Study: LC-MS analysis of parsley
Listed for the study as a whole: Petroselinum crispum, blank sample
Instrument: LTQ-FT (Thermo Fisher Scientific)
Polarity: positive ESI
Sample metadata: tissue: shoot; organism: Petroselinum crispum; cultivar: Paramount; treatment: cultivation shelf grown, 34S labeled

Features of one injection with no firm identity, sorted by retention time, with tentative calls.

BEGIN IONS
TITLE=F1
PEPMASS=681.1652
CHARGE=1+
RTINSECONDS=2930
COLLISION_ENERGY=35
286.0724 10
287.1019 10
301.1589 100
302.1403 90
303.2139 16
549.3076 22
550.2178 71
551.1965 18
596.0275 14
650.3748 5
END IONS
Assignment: Best ion formula, uncertain: C30H33O18+. A better scan would help confirm this. Much of the strong signal is not assigned to this ion.

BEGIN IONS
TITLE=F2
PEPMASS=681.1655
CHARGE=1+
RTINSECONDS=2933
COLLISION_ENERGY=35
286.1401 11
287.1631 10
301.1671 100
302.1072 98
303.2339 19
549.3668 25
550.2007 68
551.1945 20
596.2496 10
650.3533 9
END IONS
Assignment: Best ion formula, uncertain: C30H33O18+. A better scan would help confirm this.

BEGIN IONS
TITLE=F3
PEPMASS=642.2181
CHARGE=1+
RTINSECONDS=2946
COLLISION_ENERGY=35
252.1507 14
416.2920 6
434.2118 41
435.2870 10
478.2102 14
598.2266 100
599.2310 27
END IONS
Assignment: Formula candidates: C29H38N3NaO10P+ 0.53. The first would be C29H38N3O10P as [M+Na]+.

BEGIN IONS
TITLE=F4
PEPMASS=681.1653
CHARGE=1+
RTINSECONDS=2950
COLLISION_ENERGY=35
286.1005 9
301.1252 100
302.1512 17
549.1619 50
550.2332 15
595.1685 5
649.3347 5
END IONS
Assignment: Best ion formula, uncertain: C30H33O18+. A better scan would help confirm this.

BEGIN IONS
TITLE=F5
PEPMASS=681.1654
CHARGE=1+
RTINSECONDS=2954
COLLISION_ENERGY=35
286.0487 9
301.1085 100 C17H17O5+
549.1301 51
595.1088 5 C29H23O14+ (CH10O4 lost)
648.3193 9
END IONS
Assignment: Ion C30H33O18+, likely [M+H]+ of C30H32O18; structure open. A better scan would help confirm this.
Ranked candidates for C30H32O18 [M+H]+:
- 0.10 Chrysoeriol 7-O-(6''-malonyl-apiosyl-glucoside), COc1cc(-c2cc(=O)c3c(O)cc(OC4OC(COC(=O)CC(=O)O)C(O)C(O)C4OC4OCC(O)(CO)C4O)cc3o2)ccc1O
- 0.90 none of these

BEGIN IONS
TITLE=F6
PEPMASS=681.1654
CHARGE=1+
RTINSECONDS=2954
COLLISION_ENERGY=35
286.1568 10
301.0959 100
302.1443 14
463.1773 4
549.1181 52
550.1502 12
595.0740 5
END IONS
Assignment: Best ion formula, uncertain: C30H33O18+. A better scan would help confirm this. Much of the strong signal is not assigned to this ion.

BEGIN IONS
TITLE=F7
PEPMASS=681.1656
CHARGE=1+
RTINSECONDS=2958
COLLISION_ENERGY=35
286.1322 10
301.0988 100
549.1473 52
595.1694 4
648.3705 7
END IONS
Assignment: Best ion formula, uncertain: C30H33O18+. A better scan would help confirm this.

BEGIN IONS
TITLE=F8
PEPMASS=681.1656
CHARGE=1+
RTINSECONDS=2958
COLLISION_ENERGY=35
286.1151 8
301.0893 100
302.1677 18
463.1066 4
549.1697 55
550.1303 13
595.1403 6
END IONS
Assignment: Best ion formula, uncertain: C30H33O18+. A better scan would help confirm this.

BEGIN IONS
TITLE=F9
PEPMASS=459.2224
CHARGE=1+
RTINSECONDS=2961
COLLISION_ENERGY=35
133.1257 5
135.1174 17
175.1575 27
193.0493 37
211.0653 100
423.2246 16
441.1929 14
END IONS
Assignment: Precursor loses C12H20O10 to 135.1174.

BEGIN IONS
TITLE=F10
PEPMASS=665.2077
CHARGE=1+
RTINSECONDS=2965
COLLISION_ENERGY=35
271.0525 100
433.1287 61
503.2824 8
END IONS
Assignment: Best ion formula, uncertain: C31H37O16+. A better scan would help confirm this.

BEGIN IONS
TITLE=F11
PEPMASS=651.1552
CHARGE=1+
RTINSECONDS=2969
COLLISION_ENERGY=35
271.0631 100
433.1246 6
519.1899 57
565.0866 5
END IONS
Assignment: Formula candidates: C21H37N2O17P2+ 0.20.

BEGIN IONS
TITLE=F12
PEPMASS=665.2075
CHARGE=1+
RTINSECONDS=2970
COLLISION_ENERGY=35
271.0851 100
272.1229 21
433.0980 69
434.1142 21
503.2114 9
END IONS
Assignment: Best ion formula, uncertain: C31H37O16+. A better scan would help confirm this. Much of the strong signal is not assigned to this ion.

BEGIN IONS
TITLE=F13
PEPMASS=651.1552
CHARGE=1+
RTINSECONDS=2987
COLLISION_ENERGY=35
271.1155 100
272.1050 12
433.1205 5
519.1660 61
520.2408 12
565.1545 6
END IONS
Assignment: The ion is C29H31O17+. A better scan would help confirm this.

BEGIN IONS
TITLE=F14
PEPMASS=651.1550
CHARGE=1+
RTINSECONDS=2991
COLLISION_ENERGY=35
271.0747 100 C19H11O2+
272.0099 13
519.1408 65
520.2355 15
565.1540 6 C26H29O14+ (C3H2O3 lost)
END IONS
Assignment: The ion is C29H31O17+. A better scan would help confirm this.

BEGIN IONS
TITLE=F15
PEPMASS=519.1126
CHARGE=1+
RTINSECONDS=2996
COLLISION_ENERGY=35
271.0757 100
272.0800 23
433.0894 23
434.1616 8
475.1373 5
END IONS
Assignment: Formula candidates: C27H23F3KN2OS+ 0.18.

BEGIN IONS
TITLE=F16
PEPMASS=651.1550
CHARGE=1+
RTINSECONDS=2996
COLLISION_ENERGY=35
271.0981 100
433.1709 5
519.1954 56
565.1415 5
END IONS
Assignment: The ion is C29H31O17+. A better scan would help confirm this.

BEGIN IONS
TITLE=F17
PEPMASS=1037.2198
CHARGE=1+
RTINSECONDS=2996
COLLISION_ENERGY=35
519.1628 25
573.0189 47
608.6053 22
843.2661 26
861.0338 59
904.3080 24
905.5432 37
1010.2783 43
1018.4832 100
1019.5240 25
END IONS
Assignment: Best ion formula, uncertain: C48H45O26+. A better scan would help confirm this. Much of the strong signal is not assigned to this ion.

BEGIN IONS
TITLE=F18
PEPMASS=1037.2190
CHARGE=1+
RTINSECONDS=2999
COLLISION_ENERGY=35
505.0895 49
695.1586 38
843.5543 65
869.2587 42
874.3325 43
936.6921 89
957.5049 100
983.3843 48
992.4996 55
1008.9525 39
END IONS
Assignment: Best ion formula, uncertain: C48H45O26+. Much of the strong signal is not assigned to this ion.

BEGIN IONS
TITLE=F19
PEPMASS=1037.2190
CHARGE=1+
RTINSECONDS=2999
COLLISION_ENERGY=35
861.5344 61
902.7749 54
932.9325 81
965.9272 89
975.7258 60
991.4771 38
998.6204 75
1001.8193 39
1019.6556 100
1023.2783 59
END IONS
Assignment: Best ion formula, uncertain: C48H45O26+. Much of the strong signal is not assigned to this ion.

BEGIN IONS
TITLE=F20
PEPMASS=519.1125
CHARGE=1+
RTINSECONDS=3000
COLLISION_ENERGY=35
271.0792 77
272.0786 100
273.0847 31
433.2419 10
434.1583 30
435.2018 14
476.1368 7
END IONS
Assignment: Best ion formula, uncertain: C24H23O13+. A better scan would help confirm this. Much of the strong signal is not assigned to this ion.

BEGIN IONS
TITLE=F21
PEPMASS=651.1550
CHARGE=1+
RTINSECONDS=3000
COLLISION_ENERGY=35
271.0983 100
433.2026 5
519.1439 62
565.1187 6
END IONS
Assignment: The ion is C29H31O17+. A better scan would help confirm this.

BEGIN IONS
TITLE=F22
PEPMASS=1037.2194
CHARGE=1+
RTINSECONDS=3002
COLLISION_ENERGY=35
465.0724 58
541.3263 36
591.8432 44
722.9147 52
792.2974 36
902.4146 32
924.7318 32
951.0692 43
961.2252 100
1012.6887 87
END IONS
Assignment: Best ion formula, uncertain: C48H45O26+. Much of the strong signal is not assigned to this ion.

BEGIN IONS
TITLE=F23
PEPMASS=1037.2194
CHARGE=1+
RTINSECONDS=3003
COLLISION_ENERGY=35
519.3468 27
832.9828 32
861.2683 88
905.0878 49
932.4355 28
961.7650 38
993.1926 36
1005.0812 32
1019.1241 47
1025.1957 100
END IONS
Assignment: Best ion formula, uncertain: C48H45O26+. A better scan would help confirm this. Much of the strong signal is not assigned to this ion.

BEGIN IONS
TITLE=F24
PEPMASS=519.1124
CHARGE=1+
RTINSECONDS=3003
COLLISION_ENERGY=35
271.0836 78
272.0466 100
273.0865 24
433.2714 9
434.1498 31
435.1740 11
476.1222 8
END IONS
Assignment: Best ion formula, uncertain: C24H23O13+. A better scan would help confirm this.

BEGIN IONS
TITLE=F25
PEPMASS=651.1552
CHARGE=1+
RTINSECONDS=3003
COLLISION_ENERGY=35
271.0808 100 C12H15O7+
433.2026 5
519.1739 60
565.1021 5
END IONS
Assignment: The ion is C29H31O17+. A better scan would help confirm this.

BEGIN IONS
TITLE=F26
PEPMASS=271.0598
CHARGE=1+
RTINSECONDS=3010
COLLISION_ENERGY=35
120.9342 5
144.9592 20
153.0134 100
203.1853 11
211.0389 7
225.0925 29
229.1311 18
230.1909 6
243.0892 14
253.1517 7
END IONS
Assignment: Best ion formula, uncertain: C15H11O5+. Much of the strong signal is not assigned to this ion.

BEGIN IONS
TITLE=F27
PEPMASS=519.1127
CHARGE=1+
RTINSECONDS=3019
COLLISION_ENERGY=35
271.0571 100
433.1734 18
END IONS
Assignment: Best ion formula, uncertain: C24H23O13+. A better scan would help confirm this. Much of the strong signal is not assigned to this ion.

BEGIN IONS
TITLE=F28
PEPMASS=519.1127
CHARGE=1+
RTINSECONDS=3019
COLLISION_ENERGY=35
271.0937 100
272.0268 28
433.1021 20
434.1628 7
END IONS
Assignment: Best ion formula, uncertain: C24H23O13+. A better scan would help confirm this. Much of the strong signal is not assigned to this ion.

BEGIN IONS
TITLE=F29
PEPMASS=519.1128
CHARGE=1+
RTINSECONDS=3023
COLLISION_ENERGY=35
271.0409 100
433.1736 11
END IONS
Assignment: Best ion formula, uncertain: C24H23O13+. A better scan would help confirm this.

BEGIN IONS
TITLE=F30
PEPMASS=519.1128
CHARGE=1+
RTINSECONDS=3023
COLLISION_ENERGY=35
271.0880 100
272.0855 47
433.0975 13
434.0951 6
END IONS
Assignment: Best ion formula, uncertain: C24H23O13+. A better scan would help confirm this. Much of the strong signal is not assigned to this ion.
